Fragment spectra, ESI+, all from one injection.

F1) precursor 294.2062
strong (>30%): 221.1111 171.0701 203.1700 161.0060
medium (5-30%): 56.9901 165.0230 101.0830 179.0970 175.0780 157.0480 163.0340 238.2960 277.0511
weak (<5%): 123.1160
C17H28NO3+; most likely C17H27NO3 as [M+H]+. No structure assigned. Some main peaks are unassigned, so the spectrum may be mixed. Retention time: 709 s.

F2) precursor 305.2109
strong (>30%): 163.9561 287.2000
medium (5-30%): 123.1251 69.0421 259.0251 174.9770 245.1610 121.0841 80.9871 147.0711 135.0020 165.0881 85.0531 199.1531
Tentative composition C19H29O3+. Some main peaks are unassigned, so the spectrum may be mixed. Retention time: 708 s.

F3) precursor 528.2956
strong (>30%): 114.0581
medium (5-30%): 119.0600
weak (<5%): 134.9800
Tentative composition C30H42NO7+. Some main peaks are unassigned, so the spectrum may be mixed. Retention time: 707 s.

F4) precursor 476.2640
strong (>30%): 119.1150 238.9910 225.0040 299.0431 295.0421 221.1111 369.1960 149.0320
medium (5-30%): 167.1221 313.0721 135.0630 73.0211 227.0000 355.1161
Reads as siloxane background ion. This scan alone may not settle the call. Estimated probability 0.93. Retention time: 707 s.

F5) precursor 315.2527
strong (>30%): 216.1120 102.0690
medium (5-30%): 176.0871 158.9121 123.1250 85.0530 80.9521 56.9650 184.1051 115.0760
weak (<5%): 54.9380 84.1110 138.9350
The ion is C18H35O4+. This scan alone may not settle the call. Some main peaks are unassigned, so the spectrum may be mixed. Retention time: 711 s.

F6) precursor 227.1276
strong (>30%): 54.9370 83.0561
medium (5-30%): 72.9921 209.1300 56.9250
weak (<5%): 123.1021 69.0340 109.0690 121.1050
Tentative composition C12H19O4+. Some main peaks are unassigned, so the spectrum may be mixed. Retention time: 708 s.

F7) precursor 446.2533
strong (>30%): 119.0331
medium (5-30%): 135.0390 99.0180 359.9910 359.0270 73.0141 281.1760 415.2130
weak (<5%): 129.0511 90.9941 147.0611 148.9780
C25H36NO6+; most likely C25H32O6 as [M+NH4]+. No structure assigned. This scan alone may not settle the call. Estimated probability 0.83. Retention time: 706 s.
Assigned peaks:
119.0331: C4H7O4+
Possible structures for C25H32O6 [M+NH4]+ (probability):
Cc1ccc(C2OC(C(O)CO)C3OC(c4ccc(C)c(C)c4)OC(C)C3O2)cc1C, p=12%
Cc1ccc(C2OC3COC(c4ccc(C(C)C)cc4)OC3C(C(O)CO)O2)cc1C, p=8%
Cc1ccc(C2OCC3OC(c4ccc(C(C)C)cc4)OC(C(O)CO)C3O2)cc1C, p=5%
something else, p=75%

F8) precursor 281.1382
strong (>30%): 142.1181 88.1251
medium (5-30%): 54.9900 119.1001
The ion is C15H21O5+. This scan alone may not settle the call. Some main peaks are unassigned, so the spectrum may be mixed. Retention time: 707 s.

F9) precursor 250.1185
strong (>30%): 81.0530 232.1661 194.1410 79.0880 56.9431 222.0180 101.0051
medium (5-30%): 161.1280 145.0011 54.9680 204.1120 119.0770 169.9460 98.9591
Mass differences fit CH2O2 to 204.1120. Retention time: 707 s.

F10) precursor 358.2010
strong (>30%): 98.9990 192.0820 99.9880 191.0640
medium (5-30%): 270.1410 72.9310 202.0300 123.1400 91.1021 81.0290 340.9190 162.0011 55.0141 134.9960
Tentative composition C21H28NO4+. Some main peaks are unassigned, so the spectrum may be mixed. Retention time: 710 s.

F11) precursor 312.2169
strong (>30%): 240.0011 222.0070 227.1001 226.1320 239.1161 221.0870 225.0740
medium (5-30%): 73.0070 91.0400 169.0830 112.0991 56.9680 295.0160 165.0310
Tentative composition C17H30NO4+. Some main peaks are unassigned, so the spectrum may be mixed. Retention time: 707 s.

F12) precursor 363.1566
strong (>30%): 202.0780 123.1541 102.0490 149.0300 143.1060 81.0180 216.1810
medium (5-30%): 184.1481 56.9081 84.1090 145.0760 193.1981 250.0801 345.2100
Tentative composition C21H24NaO4+. This scan alone may not settle the call. Some main peaks are unassigned, so the spectrum may be mixed. Retention time: 706 s.

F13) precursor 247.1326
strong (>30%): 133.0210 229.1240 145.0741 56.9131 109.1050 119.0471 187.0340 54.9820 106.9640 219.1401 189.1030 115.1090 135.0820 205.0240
Not annotated. Retention time: 711 s.

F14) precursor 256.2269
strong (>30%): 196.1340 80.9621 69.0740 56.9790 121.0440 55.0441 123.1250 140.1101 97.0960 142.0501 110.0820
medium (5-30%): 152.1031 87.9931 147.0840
No annotation. Retention time: 707 s.

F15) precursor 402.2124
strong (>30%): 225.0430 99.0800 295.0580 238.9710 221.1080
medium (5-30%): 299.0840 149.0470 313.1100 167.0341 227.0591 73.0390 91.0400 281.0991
Reads as siloxane background ion. This scan alone may not settle the call. Estimated probability 0.93. Retention time: 710 s.

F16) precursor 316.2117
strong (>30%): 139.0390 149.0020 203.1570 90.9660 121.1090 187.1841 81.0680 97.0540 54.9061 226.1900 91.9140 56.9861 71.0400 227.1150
Tentative composition C16H30NO5+. Some main peaks are unassigned, so the spectrum may be mixed. Retention time: 709 s.

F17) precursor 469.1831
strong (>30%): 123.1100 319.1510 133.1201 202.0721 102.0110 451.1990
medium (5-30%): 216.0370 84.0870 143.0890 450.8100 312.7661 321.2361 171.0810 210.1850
Tentative composition C24H30NaO8+. Another ion of the same compound would help confirm this. Retention time: 708 s.

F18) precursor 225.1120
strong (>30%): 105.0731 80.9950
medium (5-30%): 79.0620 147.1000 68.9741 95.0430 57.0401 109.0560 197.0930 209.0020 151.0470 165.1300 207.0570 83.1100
The ion is C12H17O4+. This scan alone may not settle the call. Retention time: 708 s.

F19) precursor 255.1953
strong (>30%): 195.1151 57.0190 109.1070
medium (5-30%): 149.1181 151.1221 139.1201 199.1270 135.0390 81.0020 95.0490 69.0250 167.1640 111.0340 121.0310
Not annotated. Retention time: 711 s.

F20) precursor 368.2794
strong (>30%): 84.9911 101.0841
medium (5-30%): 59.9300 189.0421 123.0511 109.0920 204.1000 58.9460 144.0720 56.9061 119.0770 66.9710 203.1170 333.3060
Tentative composition C21H38NO4+. Estimated probability 0.85. Retention time: 710 s.
Assigned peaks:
84.9911: C3HO3+

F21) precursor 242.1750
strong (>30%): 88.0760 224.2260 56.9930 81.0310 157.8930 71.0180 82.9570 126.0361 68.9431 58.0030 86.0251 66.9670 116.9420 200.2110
C13H24NO3+; most likely C13H23NO3 as [M+H]+. No structure assigned. Retention time: 708 s.

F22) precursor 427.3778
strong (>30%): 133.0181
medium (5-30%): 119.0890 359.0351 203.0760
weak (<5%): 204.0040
The ion is C26H51O4+. This scan alone may not settle the call. Some main peaks are unassigned, so the spectrum may be mixed. Retention time: 708 s.

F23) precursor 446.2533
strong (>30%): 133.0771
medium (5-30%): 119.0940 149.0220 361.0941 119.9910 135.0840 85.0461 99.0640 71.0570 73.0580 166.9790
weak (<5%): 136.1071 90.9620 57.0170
The ion is C25H36NO6+. This scan alone may not settle the call. Some main peaks are unassigned, so the spectrum may be mixed. Retention time: 708 s.

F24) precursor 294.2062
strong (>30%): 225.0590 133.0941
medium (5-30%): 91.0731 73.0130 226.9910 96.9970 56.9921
Tentative composition C17H28NO3+. Some main peaks are unassigned, so the spectrum may be mixed. Retention time: 711 s.

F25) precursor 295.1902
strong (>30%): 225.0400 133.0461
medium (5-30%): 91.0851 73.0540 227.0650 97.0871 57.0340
Tentative composition C17H27O4+. This scan alone may not settle the call. Some main peaks are unassigned, so the spectrum may be mixed. Retention time: 706 s.

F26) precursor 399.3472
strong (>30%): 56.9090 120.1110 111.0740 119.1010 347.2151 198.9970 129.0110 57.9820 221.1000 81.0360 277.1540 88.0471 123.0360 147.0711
Tentative composition C24H47O4+. This scan alone may not settle the call. Some main peaks are unassigned, so the spectrum may be mixed. Retention time: 707 s.

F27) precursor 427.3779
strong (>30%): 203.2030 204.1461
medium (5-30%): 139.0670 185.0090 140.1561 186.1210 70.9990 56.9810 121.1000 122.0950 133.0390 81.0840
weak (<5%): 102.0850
The ion is C26H51O4+. This scan alone may not settle the call. Some main peaks are unassigned, so the spectrum may be mixed. Retention time: 706 s.

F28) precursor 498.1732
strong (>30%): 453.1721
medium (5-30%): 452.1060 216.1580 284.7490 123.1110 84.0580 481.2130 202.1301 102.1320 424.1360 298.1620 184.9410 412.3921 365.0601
Tentative composition C24H29NNaO9+. Retention time: 711 s.

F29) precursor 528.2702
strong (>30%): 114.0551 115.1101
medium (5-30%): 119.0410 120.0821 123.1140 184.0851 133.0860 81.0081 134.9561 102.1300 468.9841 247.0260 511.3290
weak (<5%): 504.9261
Not annotated. Retention time: 707 s.

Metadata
Organism: Homo sapiens
Acquired on: Orbitrap Eclipse
Material: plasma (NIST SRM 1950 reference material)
Method: MS/MS in quadrupole linear ion trap
Title: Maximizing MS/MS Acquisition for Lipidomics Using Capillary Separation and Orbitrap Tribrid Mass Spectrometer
